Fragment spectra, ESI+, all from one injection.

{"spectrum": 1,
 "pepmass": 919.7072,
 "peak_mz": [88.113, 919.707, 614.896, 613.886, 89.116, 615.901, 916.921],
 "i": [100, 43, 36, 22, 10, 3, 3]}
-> Ion formula probably C57H100KO6+. This ion alone may not settle the call. RT 10.3 min.

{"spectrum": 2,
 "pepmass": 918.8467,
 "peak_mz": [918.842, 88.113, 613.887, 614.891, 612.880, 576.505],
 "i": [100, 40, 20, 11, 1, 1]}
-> Ion formula probably C58H112NO6+. A better scan would help confirm this. RT 10.4 min.

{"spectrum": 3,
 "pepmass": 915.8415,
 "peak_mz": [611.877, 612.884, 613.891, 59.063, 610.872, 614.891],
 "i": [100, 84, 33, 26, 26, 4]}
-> Ion formula probably C59H111O6+. This ion alone may not settle the call. RT 10.4 min.

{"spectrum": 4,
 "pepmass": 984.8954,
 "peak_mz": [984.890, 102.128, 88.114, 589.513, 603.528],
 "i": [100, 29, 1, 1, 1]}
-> Ion formula probably C63H118NO6+. Class: Glycerolipids. Estimated probability 0.87. RT 10.5 min.

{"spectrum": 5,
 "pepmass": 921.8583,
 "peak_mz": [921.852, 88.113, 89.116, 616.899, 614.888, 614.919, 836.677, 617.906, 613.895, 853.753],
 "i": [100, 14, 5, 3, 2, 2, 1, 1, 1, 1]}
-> Ion formula probably C57H113N2O6+. This ion alone may not settle the call. RT 10.4 min.

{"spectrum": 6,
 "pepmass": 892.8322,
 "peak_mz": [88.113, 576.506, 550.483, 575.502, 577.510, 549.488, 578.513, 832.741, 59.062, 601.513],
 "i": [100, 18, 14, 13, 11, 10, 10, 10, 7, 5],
 "ann": ["", "", "C34H64NO4+", "", "", "C35H65O4+", "C36H68NO4+", "", "", ""]}
-> Ion formula probably C56H110NO6+. Estimated probability 0.70. RT 10.4 min.

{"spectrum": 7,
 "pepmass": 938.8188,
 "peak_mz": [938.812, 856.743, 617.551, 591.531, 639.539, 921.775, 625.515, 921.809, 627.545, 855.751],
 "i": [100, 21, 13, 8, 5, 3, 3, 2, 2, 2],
 "ann": ["C60H108NO6+ (precursor)", "", "C40H73O4+", "C38H71O4+", "", "", "C41H69O4+", "", "", ""]}
-> The ion is C60H108NO6+. Class: Glycerolipids. Estimated probability 0.99. RT 10.6 min.

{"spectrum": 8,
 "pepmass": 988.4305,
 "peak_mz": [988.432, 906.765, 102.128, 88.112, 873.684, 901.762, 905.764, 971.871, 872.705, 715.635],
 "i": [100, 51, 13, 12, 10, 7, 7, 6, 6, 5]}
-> Low-mass fragments fit 102.128 C6H16N+, 88.112 C5H14N+. RT 10.5 min.

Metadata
Organism or sample type: Mus musculus
This injection: treatment: high-fat diet, diet reversed to control; time: 24 weeks of age; material: sciatic nerve; strain: C57BL/6
Study: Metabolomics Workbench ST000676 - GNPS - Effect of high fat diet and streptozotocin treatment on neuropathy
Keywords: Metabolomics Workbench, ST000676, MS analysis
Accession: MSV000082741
